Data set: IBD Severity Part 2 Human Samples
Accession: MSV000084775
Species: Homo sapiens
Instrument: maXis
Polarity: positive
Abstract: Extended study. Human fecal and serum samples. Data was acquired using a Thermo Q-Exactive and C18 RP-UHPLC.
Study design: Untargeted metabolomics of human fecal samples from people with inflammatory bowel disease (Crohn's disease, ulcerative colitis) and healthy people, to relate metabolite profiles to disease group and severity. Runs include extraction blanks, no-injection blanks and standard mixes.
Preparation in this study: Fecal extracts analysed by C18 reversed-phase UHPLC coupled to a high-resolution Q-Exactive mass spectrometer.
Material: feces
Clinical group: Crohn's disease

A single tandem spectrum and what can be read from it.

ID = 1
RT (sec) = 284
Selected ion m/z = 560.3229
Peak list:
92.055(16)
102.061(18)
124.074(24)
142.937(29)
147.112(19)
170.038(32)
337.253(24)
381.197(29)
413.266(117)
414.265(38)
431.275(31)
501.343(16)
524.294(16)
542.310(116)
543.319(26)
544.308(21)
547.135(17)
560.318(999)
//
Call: Likely Glu-CA, CC(CCC(=O)NC(CCC(=O)O)C(=O)O)C1CCC2C3C(O)CC4CC(O)CCC4(C)C3CC(O)C12C or a close isomer (C29H47NO8, [M+Na]+).
